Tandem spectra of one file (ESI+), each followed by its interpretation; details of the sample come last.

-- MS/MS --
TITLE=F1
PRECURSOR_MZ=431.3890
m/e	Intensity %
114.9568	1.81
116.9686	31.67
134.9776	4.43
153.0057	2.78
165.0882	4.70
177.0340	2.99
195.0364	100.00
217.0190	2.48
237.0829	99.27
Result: Tentative composition C29H51O2+. Some main peaks are unassigned, so the spectrum may be mixed. tR 5.0 min.

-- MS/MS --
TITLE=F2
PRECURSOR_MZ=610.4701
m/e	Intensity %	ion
116.9801	1.11
165.0911	25.05	C10H13O2+
195.0408	4.30
355.0671	3.87
431.3890	100.00	C29H51O2+
593.4465	27.49
610.4699	62.65	C35H64NO7+ precursor
Result: Tentatively Cc1c(C)c2c(c(C)c1OC1OC(CO)C(O)C(O)C1O)CCC(C)(CCCC(C)CCCC(C)CCCC(C)C)O2 or a related isomer (C35H60O7, [M+NH4]+). Likely class: Prenol lipids. Estimated probability 0.68. tR 5.0 min.
Structure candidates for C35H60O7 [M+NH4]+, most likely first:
- Cc1c(C)c2c(c(C)c1OC1OC(CO)C(O)C(O)C1O)CCC(C)(CCCC(C)CCCC(C)CCCC(C)C)O2, p=0.68
- Cc1c(C)c2c(c(C)c1OC1OC(C(O)CO)C(O)C1O)CCC(C)(CCCC(C)CCCC(C)CCCC(C)C)O2, p=0.05
- none of these, p=0.27

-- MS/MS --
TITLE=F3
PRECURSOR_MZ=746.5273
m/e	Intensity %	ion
125.0040	3.20
163.1113	4.11	C11H15O+
164.1104	1.83
184.0733	49.87	C5H15NO4P+
184.0937	3.40
185.0765	5.84
383.2660	0.70
463.3246	5.39
464.3271	1.54
518.2623	2.44
672.4695	2.78
690.3916	13.63
697.5288	11.58
728.4783	1.69
728.5715	10.14
746.5316	100.00	C40H77NO9P+ precursor
Result: Likely the lipid PC 32:2;O (C40H76NO9P, [M+H]+). A better scan would help confirm this. Estimated probability 0.76. tR 5.0 min.

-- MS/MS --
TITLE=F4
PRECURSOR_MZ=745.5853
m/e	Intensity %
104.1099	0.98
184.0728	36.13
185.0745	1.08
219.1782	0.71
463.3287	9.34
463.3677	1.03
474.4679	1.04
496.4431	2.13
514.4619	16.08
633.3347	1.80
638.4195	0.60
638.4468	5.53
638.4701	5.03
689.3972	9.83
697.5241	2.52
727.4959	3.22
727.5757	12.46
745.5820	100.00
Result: Losses from the precursor: H2O to 727.5757. Candidate ion formulas, none certain: C41H82N2O7P+ (score 0.69, explains 56%). The first would be C41H81N2O7P as [M+H]+. If C41H82N2O7P+: fragments: 727.5757 C41H80N2O6P+, 463.3287 C23H48N2O5P+, 184.0728 C5H15NO4P+. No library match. tR 5.1 min.

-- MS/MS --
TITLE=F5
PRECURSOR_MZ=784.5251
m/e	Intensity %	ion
184.0735	10.44	C9H12O4+•
185.0769	2.28
186.0816	1.26
203.1429	3.20
219.1746	100.00	C15H23O+
566.3678	1.72
725.4771	1.10
728.4680	2.46
Result: Tentative composition C48H70N3O6+. Likely class: Benzene and substituted derivatives. Estimated probability 0.75. tR 5.7 min.

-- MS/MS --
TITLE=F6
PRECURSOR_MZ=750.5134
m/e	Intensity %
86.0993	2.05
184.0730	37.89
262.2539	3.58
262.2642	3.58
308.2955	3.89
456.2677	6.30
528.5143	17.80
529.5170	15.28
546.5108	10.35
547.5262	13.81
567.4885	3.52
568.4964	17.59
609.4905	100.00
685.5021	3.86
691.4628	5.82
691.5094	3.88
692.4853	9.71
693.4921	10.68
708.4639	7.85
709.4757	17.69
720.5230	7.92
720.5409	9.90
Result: Tentative composition C41H78KNO6P+. Another ion of the same compound would help confirm this. tR 5.9 min.

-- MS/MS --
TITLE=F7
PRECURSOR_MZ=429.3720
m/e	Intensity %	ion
122.0760	4.42
145.0974	2.89
159.0767	3.02
165.0911	100.00	C10H13O2+
177.0893	3.19
190.1007	2.20
205.1205	16.93
378.8076	3.11
429.3759	60.94	C29H49O2+ precursor
Result: Ion C29H49O2+, likely [M+H]+ of C29H48O2; structure open. A better scan would help confirm this. Estimated probability 0.77. tR 6.0 min.
Structure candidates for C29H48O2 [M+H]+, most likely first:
- Cc1c(C)c2c(c(C)c1O)CCC(C)(C=CCC(C)CCCC(C)CCCC(C)C)O2, p=0.23
- C=C(C)C(CCC(C)CCCC(C)C)CCC1(C)CCc2c(C)c(O)c(C)c(C)c2O1, p=0.03
- none of these, p=0.74

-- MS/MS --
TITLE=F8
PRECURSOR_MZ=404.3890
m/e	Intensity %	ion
69.0772	4.09
81.0753	1.66
121.1025	2.03
123.1176	5.12	C9H15+
133.1008	2.84
135.1155	3.93
147.1169	3.68
149.1336	1.88
161.1339	12.16
175.1498	1.63
175.1591	2.44
203.1816	4.39
207.2059	3.99
210.1593	1.78
215.1723	1.81
233.2264	2.82
243.2154	2.88
257.2296	3.95
259.2439	5.94
369.3530	100.00	C27H45+ (H2O + NH3 lost)
369.3804	3.55
404.3871	12.37	C27H50NO+ precursor
Result: Ion formula C27H50NO+; adduct and structure open. Likely class: Steroids and steroid derivatives. A better scan would help confirm this. Estimated probability 0.94. tR 6.0 min.

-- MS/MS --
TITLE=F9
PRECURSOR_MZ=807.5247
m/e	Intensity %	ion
86.0987	3.13
125.0006	8.36	C2H6O4P+
166.0627	1.51
184.0739	100.00	C5H15NO4P+
184.8547	1.43
185.0761	34.88
496.3387	1.69
497.3427	1.59
551.3323	1.27
624.5054	1.25
805.0110	14.70
Result: Tentative composition C44H76N2O9P+. Another ion of the same compound would help confirm this. Estimated probability 0.61. tR 6.0 min.

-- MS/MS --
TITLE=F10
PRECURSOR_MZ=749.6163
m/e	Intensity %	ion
125.0003	1.73
184.0737	70.12	C5H15NO4P+
185.0747	2.10
516.5175	3.51
749.6143	100.00	C41H86N2O7P+ precursor
Result: Likely the lipid SM 36:0;O3 (C41H85N2O7P, [M+H]+). Estimated probability 0.81. tR 6.2 min.

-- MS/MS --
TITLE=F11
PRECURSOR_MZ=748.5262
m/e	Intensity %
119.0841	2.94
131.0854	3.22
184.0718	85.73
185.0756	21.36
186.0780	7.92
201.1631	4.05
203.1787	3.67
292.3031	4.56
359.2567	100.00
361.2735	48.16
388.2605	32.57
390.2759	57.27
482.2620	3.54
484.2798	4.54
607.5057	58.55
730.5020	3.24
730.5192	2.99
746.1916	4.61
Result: Ion formula C43H75NO7P+; adduct and structure open. A better scan would help confirm this. tR 6.3 min.

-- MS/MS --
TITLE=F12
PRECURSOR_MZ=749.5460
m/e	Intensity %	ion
115.0555	5.23
121.1002	6.26
133.1018	7.19	C10H13+
184.0731	22.16	C9H12O4+•
201.1628	10.76
291.2845	8.32
292.3026	9.13
293.3069	5.57
359.2568	86.19
360.2621	100.00
361.2738	13.25	C23H37O3+
361.2932	5.15
362.2763	19.44
388.2608	16.02	C24H36O4+•
389.2631	6.19
390.2778	76.14	C24H38O4+•
391.2779	53.91
483.2560	5.87
483.2824	6.89
607.5217	14.70	C38H72O3P+
608.5142	64.18
747.1396	8.89
Result: Tentative composition C44H78O7P+. Another ion of the same compound would help confirm this. Estimated probability 0.63. tR 6.4 min.

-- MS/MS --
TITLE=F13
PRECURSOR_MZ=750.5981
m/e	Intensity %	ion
119.0865	1.97
121.1025	1.36
131.0865	1.43
133.1016	1.97
157.1012	1.42
171.1169	1.24
175.1484	1.24
203.1798	4.33	C15H23+
269.2273	3.91
292.3005	5.12	C20H38N+
305.2839	1.68
330.2791	1.78
360.1343	1.23
361.2742	100.00	C23H37O3+
364.2603	3.65
387.2896	11.11	C25H39O3+
390.2766	65.32	C20H41NO4P+
464.3132	2.13
484.2815	9.17
609.5236	34.66	C34H74O6P+
732.5292	4.69
748.1556	1.65
Result: A weak lead: PE O-36:0;O, C41H84NO8P, [M+H]+. Estimated probability 0.60. tR 6.8 min.

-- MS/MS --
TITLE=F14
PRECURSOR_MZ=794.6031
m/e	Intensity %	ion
184.0738	20.72	C5H15NO4P+
653.5503	25.02
735.5471	0.50
792.0836	0.64
794.6039	100.00	C46H85NO7P+ precursor
Result: Ion C46H85NO7P+, likely [M+H]+ of C46H84NO7P; structure open. Likely class: Glycerophospholipids. Estimated probability 0.82. tR 7.0 min.

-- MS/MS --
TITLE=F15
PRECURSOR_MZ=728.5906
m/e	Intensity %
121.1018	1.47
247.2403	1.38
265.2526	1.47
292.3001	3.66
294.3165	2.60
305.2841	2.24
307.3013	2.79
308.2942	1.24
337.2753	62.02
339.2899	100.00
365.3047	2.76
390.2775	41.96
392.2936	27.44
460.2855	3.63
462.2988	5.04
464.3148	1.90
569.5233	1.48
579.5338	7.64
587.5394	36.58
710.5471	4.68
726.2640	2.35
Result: Candidate ion formulas, none certain: C42H83NO6P+ (score 0.29, explains 89%). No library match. tR 7.2 min.

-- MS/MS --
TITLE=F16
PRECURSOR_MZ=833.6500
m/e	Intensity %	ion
184.0734	2.90
185.0757	0.65
650.5834	13.51
774.5750	22.68	C44H82NNaO6P+ (C3H9N lost)
830.9952	0.58
833.6494	100.00	C47H91N2NaO6P+ precursor
Result: Likely the lipid SM 42:3;O2 (C47H91N2O6P, [M+Na]+). Estimated probability 0.82. tR 7.4 min.

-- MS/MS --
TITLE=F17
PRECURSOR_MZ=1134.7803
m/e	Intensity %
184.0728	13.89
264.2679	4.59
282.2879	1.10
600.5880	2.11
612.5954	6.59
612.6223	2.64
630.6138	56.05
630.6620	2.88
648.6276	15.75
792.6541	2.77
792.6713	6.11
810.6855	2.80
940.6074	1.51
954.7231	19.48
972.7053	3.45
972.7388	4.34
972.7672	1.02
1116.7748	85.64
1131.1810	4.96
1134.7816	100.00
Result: Losses from the precursor: H2O to 1116.7748, C6H12O6 to 954.7231. No confident formula. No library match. tR 7.5 min.

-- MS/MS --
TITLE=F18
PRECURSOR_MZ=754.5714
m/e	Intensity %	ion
129.0565	0.72
135.1158	0.89
161.1312	0.57
184.0717	1.69
271.2413	1.34
294.3154	1.52
307.2957	2.37
362.2658	0.51
362.2820	1.20
363.2896	40.26	C23H39O3+
392.2926	22.67	C20H43NO4P+
418.3097	0.83
420.3257	0.74
466.3238	1.75
486.2923	5.24
613.5529	15.20
736.5943	3.06
752.1694	3.71
754.5718	100.00	C43H81NO7P+ precursor
Result: A weak lead: PE O-38:4, C43H80NO7P, [M+H]+. Estimated probability 0.59. tR 7.5 min.

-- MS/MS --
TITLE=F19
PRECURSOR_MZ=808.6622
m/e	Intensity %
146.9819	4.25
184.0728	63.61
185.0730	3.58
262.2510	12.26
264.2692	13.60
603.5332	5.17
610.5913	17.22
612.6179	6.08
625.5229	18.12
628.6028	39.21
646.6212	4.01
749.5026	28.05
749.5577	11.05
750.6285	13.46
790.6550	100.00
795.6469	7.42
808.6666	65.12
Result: Losses from the precursor: H2O to 790.6550, C6H12O6 to 628.6028. No confident formula. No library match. tR 7.6 min.

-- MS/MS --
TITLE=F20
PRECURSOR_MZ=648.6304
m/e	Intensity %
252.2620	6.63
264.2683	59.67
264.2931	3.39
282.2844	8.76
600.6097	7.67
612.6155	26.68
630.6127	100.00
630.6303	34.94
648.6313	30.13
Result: Tentative composition C42H82NO3+. Another ion of the same compound would help confirm this. tR 7.6 min.

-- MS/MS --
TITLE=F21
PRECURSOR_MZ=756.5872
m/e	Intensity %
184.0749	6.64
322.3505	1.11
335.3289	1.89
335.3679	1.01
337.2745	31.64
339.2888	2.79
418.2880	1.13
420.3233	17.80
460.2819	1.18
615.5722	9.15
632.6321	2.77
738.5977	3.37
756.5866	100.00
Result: Losses from the precursor: C2H8NO4P to 615.5722. No confident formula. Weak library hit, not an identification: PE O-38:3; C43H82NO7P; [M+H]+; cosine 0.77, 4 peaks. tR 7.9 min.

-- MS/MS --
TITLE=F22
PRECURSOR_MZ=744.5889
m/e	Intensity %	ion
121.1019	4.84	C9H13+
123.1205	2.44
137.1362	4.83
177.1632	3.29
184.0739	7.73	C5H15NO4P+
184.0867	2.24
239.2442	9.11
247.2348	3.89
257.2437	1.70
257.2535	2.65
265.2654	2.69
304.2690	2.88
313.2741	67.68	C19H37O3+
339.2908	100.00	C21H39O3+
577.5116	42.48
577.5613	14.06	C41H71N+•
603.5570	4.05
744.5879	55.62	C42H83NO7P+ precursor
Result: Tentative composition C42H83NO7P+. Likely class: Glycerophospholipids. Estimated probability 0.84. tR 7.9 min.

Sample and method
Organism or sample type: Homo sapiens
This injection: material: plasma; method: QTOF positive mode
Title: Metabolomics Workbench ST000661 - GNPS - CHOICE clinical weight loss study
